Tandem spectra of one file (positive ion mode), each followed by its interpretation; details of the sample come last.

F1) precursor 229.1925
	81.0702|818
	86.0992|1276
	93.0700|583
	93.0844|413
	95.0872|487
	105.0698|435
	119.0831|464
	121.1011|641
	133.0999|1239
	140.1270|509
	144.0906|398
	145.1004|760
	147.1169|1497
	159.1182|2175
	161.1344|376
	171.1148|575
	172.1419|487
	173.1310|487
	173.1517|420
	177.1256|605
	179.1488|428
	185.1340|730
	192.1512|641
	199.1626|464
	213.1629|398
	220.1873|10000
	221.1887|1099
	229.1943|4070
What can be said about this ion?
Small ions: 145.1004 C11H13+, 121.1011 C9H13+, 93.0700 C7H9+, 81.0702 C6H9+. No confident formula. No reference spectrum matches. tR 3.7 min.

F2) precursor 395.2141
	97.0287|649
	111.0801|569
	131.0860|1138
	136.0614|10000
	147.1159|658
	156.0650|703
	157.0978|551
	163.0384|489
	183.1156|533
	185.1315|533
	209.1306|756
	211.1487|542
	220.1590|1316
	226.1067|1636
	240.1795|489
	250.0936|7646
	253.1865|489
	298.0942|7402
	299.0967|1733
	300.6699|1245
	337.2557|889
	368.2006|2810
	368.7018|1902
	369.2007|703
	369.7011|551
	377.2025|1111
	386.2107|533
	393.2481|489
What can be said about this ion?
Neutral losses: H2O to 377.2025. Small ions: 156.0650 C7H10NO3+, 147.1159 C11H15+, 136.0614 C5H6N5+, 111.0801 C7H11O+, 97.0287 C5H5O2+. Possible markers: 136.0614 (protonated adenine). No confident formula. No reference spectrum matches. tR 3.7 min.

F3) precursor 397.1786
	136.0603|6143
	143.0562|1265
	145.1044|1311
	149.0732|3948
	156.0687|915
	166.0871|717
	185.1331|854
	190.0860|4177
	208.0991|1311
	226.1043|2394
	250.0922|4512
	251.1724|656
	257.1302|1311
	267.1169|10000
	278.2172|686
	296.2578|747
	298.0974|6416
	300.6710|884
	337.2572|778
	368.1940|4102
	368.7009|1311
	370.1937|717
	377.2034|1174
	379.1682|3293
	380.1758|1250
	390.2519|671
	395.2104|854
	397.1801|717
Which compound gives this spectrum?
Likely formula C19H28N2O5S ([M+H]+, ion C19H29N2O5S+). tR 3.7 min.
Possible structures for C19H28N2O5S [M+H]+ (probability): COCC(=O)NC1C(c2cccs2)N(C(=O)C2CCOCC2)CCC1(C)O, p=38%; something else, p=62%
Peak formulas, by exact mass: m/z 397.1801 C19H29N2O5S+ precursor; m/z 380.1758 C19H28N2O4S+•; m/z 379.1682 C19H27N2O4S+ (H2O lost); m/z 298.0974 C13H18N2O4S+•; m/z 257.1302 C12H21N2O2S+; m/z 208.0991 C8H18NO3S+; m/z 190.0860 C11H12NO2+; m/z 149.0732 C5H13N2OS+; m/z 145.1044 C8H17S+; m/z 136.0603 C4H10NO4+

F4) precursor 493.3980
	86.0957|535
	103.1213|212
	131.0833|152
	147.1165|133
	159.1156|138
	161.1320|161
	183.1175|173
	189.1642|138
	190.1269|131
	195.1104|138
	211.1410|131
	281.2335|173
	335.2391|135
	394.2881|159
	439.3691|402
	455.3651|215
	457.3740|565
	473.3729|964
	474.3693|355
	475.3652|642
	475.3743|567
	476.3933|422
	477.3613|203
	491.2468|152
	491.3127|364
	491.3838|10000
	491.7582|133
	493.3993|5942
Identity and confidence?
Small ions: 86.0957 C5H12N+. Candidate ion formulas, none certain: C29H53N2O4+ (score 0.17, explains 47%). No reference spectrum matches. tR 3.8 min.

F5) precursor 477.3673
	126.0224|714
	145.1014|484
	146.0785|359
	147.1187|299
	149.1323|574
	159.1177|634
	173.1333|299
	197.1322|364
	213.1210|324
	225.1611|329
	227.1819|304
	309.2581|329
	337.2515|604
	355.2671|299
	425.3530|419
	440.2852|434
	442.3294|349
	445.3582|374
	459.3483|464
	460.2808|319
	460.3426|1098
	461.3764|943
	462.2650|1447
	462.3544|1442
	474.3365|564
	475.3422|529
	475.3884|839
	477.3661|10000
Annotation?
Composition C28H49N2O4+; not identified further. This scan alone may not settle the call. tR 3.7 min.

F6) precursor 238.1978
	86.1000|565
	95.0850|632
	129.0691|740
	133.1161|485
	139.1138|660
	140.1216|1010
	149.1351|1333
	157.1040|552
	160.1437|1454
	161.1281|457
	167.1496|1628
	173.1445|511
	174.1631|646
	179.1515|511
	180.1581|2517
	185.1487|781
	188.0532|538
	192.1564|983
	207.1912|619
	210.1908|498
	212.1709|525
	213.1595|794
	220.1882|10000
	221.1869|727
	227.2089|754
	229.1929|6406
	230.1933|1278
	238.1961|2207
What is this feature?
Neutral losses: H2O to 220.1882. No confident formula. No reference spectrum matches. tR 3.7 min.

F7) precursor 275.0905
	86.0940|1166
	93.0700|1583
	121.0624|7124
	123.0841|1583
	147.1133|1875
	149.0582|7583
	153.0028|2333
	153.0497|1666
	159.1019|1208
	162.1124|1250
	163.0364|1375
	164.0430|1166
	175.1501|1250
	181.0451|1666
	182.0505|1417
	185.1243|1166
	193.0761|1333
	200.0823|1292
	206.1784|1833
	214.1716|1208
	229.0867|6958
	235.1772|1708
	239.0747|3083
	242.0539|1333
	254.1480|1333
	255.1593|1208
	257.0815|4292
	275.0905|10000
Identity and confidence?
Ion formula probably C15H15O5+. Some main peaks are unassigned, so the spectrum may be mixed. tR 3.7 min.

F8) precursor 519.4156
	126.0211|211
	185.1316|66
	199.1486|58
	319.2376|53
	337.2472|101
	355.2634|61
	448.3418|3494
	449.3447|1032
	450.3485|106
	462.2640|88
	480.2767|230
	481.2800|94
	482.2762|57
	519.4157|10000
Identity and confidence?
Candidate ion formulas, none certain: C31H55N2O4+ (score 0.14, explains 55%). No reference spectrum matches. tR 3.7 min.

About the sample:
Organism: Mus musculus
MS platform: Bruker impact HD (Q-TOF)
This injection: material: feces; time: embryonic day 17.5
Data set: Maternal and fetal metabolites during MIA (mouse) Streptomycin/control E17.5
Keywords: microbiome, fetomaternal, pregnancy, antibiotics
